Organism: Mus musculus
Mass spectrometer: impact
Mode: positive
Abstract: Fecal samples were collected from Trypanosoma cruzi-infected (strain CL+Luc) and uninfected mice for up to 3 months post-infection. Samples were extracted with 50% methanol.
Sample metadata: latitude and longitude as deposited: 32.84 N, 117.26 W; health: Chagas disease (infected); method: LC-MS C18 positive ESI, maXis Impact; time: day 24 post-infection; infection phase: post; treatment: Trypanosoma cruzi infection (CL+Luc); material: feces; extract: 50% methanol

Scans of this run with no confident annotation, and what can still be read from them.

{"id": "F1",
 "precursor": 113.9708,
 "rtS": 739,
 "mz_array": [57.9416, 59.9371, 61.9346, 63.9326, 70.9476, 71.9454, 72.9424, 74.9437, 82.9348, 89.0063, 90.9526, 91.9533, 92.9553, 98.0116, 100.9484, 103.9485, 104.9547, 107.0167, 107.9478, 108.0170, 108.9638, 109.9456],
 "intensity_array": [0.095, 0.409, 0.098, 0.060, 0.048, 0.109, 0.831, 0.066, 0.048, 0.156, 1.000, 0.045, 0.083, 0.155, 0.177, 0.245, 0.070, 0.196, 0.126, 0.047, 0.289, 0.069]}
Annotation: Likely inorganic or metal-containing ion. Estimated probability 0.80.

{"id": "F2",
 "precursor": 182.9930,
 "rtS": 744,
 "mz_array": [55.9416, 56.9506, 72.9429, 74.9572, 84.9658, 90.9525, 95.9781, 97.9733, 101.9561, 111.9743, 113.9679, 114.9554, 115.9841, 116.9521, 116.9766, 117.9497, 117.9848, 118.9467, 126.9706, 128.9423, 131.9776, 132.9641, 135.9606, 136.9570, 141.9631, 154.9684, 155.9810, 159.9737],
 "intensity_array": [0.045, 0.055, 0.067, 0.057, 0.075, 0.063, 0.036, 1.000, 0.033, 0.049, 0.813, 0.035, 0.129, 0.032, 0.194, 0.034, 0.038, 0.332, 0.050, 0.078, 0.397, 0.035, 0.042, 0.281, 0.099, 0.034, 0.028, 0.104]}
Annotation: Likely inorganic or metal-containing ion. Estimated probability 0.80.

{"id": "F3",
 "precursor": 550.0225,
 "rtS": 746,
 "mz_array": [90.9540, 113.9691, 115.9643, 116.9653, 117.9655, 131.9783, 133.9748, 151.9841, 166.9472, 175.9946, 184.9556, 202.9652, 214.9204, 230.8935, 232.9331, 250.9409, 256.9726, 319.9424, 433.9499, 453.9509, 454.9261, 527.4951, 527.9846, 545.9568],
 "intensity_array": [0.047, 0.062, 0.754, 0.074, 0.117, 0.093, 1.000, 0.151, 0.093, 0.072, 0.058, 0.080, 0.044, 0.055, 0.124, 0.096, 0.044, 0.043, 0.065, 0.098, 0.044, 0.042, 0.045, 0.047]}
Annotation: Likely inorganic or metal-containing ion. This scan alone may not settle the call. Estimated probability 0.78.
